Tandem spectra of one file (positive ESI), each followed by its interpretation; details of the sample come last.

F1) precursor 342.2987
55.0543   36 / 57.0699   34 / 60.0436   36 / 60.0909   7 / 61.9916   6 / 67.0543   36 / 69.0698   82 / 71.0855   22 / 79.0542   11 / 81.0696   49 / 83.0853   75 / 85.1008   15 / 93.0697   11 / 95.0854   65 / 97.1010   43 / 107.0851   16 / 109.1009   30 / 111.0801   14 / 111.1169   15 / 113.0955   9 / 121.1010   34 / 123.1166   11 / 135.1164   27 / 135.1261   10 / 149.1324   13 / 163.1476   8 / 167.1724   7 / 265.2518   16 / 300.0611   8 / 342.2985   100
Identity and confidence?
Best ion formula, uncertain: C20H40NO3+. It comes off at 13.6 min.
Peaks:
- 55.0543: C4H7+
- 57.0699: C4H9+
- 60.0436: C2H6NO+
- 67.0543: C5H7+
- 69.0698: C5H9+
- 71.0855: C5H11+
- 79.0542: C6H7+
- 81.0696: C6H9+
- 83.0853: C6H11+
- 85.1008: C6H13+
- 93.0697: C7H9+
- 95.0854: C7H11+
- 97.1010: C7H13+
- 107.0851: C8H11+
- 109.1009: C8H13+
- 111.0801: C7H11O+
- 111.1169: C8H15+
- 113.0955: C7H13O+
- 121.1010: C9H13+
- 123.1166: C9H15+
- 135.1164: C10H15+
- 149.1324: C11H17+
- 163.1476: C12H19+
- 265.2518: C18H33O+ (C2H7NO2 lost)
- 342.2985: C20H40NO3+ (precursor)

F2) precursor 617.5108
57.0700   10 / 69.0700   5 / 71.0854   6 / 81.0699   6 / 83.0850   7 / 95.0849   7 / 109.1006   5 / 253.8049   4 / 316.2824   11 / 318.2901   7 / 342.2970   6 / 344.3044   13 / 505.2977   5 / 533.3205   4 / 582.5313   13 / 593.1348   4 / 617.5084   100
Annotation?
Ion formula C37H70NaO5+; adduct and structure open. Likely class: Glycerolipids. Another ion of the same compound would help confirm this. It comes off at 13.7 min.
Peaks:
- 57.0700: C4H9+
- 69.0700: C5H9+
- 71.0854: C5H11+
- 81.0699: C6H9+
- 83.0850: C6H11+
- 95.0849: C7H11+
- 109.1006: C8H13+
- 318.2901: C22H38O+•
- 617.5084: C37H70NaO5+ (precursor)

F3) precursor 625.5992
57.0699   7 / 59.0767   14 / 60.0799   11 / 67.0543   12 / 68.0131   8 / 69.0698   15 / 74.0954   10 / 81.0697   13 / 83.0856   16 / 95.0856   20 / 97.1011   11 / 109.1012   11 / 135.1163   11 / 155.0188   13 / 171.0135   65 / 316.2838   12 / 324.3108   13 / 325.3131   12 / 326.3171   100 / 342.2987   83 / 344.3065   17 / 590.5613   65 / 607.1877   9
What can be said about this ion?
Neutral losses: H2O + NH3 to 590.5613. Low-mass fragments fit 135.1163 C10H15+, 109.1012 C8H13+, 97.1011 C7H13+, 95.0856 C7H11+, 83.0856 C6H11+, 81.0697 C6H9+, 69.0698 C5H9+, 68.0131 C3H2NO+, 67.0543 C5H7+, 57.0699 C4H9+. It comes off at 13.7 min.

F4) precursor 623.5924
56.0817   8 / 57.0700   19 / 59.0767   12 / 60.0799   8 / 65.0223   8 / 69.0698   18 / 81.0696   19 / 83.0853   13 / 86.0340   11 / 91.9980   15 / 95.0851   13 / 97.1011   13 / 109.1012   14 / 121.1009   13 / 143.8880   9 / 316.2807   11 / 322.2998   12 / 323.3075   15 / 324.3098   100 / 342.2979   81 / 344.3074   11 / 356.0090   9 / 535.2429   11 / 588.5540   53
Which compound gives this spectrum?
Neutral losses: H2O + NH3 to 588.5540. Low-mass fragments fit 121.1009 C9H13+, 109.1012 C8H13+, 97.1011 C7H13+, 95.0851 C7H11+, 83.0853 C6H11+, 81.0696 C6H9+, 69.0698 C5H9+, 57.0700 C4H9+. It comes off at 13.7 min.

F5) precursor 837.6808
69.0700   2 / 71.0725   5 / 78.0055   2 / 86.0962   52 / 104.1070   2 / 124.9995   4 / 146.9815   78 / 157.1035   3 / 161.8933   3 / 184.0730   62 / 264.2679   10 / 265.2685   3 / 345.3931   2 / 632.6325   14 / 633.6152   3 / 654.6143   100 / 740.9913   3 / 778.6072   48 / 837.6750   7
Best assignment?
Likely the lipid SM 42:1;O2 (C47H95N2O6P, [M+Na]+). It comes off at 13.8 min.
Peaks:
- 86.0962: C5H12N+
- 146.9815: C2H5NaO4P+
- 264.2679: C18H34N+
- 654.6143: C42H81NNaO2+
- 778.6072: C44H86NNaO6P+ (C3H9N lost)
- 837.6750: C47H95N2NaO6P+ (precursor)

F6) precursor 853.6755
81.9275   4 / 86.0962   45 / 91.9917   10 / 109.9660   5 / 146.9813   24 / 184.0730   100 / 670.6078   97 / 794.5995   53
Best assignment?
Best ion formula, uncertain: C47H95N2NaO7P+. The call may need more than this one scan. It comes off at 13.7 min.
Peaks:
- 86.0962: C5H12N+
- 146.9813: C2H5NaO4P+
- 670.6078: C42H81NNaO3+
- 794.5995: C44H86NNaO7P+ (C3H9N lost)

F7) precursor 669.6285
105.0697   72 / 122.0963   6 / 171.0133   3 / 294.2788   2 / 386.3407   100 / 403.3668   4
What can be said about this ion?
[M+H]+ of C44H80N2O2; a weak lead is CCCCCCCCCCCCCCCCCC(=O)NCc1cccc(CNC(=O)CCCCCCCCCCCCCCCCC)c1 or something close to it. It comes off at 13.7 min.
Peaks:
- 105.0697: C8H9+
- 122.0963: C8H12N+
- 386.3407: C26H44NO+
- 403.3668: C26H47N2O+
Candidates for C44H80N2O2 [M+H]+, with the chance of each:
- CCCCCCCCCCCCCCCCCC(=O)NCc1cccc(CNC(=O)CCCCCCCCCCCCCCCCC)c1: 0.62
- none of these: 0.38

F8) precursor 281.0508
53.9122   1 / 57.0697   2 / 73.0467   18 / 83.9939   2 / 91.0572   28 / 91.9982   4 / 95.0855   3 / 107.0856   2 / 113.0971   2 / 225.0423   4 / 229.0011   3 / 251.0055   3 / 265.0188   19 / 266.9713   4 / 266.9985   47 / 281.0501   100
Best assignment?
Likely siloxane background ion. It comes off at 13.7 min.

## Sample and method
Organism: Homo sapiens
MS platform: Thermo Q Exactive Orbitrap
Method: reversed phase C18, positive mode
Time: 24 hours
Material: lung cancer cells
Strain: A549
Genotype: wild type
This injection: treatment: 10pc FBS and [U-13C6] glucose
Title: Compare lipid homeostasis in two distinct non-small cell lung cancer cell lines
